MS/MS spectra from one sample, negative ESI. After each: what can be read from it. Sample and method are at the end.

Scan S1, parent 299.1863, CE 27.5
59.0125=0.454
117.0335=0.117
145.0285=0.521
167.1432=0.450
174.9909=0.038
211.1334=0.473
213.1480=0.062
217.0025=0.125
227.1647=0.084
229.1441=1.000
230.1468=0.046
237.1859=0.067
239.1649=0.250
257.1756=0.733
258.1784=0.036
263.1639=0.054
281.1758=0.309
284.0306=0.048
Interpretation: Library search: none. No formula scored well. Neutral losses: H2O to 281.1758, C2H2O to 257.1756, C2H4O2 to 239.1649.

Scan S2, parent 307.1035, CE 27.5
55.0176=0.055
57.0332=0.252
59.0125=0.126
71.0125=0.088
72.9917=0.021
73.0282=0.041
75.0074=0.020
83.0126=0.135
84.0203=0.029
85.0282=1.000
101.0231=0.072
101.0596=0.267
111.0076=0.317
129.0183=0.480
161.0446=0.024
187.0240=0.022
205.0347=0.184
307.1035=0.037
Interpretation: Ion formula probably C12H19O9-. This spectrum alone may not be enough to confirm it.

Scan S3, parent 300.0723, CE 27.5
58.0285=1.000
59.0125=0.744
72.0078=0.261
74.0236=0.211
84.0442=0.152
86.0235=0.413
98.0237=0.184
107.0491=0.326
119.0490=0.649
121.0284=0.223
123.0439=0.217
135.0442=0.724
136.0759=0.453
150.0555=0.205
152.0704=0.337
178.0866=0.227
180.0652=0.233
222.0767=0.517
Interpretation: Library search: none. No formula scored well.

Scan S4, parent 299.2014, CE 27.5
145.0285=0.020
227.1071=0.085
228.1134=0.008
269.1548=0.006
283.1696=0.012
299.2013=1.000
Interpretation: The ion is C20H27O2-.

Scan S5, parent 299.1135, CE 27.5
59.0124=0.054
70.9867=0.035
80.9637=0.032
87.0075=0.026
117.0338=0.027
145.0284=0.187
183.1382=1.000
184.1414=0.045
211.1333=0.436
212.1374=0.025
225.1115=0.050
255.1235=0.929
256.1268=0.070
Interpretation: Ion formula probably C14H19O7-.

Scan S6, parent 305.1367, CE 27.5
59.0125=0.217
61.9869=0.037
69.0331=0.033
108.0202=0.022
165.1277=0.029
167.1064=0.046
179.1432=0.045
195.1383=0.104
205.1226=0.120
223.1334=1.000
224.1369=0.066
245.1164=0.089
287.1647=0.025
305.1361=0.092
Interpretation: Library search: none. No formula scored well.

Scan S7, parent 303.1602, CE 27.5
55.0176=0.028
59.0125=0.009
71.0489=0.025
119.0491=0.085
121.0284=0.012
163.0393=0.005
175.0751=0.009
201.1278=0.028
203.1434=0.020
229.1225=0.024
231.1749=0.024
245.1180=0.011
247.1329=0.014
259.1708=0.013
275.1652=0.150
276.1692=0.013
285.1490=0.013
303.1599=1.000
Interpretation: The ion is C18H23O4-.

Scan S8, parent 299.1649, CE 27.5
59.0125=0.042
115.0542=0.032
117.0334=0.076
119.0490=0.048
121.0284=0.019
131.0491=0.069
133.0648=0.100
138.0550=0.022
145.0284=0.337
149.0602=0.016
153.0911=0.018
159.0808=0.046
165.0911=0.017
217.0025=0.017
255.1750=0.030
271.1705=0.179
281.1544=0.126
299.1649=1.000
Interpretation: The ion is C19H23O3-.

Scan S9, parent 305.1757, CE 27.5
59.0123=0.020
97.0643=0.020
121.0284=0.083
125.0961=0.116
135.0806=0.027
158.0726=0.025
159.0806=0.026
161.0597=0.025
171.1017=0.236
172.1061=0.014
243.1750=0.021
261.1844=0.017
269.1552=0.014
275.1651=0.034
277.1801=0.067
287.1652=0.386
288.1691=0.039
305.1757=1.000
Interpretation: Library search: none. No formula scored well. Neutral losses: H2O to 287.1652. Fragments with one fitting formula: 158.0726 C9H8N3-.

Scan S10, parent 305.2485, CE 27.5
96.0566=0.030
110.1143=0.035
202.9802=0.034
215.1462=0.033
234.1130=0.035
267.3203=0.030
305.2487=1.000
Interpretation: Ion formula probably C20H33O2-.

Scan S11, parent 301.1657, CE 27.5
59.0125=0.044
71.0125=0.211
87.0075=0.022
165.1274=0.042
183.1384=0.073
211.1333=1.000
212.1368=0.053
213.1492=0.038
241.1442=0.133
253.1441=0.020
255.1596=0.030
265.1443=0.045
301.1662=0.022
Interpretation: The ion is C15H25O6-.

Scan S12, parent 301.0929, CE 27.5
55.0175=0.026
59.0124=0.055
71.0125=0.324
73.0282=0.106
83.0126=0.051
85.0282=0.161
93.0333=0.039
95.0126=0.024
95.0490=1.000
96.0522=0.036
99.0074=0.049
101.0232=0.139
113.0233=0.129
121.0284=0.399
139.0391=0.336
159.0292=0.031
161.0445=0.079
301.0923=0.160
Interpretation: Likely formula C13H18O8 ([M-H]-, ion C13H17O8-).

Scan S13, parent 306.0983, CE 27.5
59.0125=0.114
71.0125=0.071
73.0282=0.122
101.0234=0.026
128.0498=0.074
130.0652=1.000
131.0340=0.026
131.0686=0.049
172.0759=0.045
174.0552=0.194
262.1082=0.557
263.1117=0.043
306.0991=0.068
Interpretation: Likely formula C15H17NO6 ([M-H]-, ion C15H16NO6-).

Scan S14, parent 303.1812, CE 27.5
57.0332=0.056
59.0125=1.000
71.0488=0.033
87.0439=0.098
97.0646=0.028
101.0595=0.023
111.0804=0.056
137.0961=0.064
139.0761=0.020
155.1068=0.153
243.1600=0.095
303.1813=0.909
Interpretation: The ion is C15H27O6-.

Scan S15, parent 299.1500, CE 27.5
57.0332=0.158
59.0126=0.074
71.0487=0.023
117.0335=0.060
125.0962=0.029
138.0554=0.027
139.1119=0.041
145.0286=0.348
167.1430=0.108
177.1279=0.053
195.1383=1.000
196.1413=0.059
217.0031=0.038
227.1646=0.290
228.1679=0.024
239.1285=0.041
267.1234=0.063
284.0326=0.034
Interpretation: Ion formula probably C15H23O6-.

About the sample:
Species named by the depositors: Passiflora edulis
Instrument: Q Exactive
Data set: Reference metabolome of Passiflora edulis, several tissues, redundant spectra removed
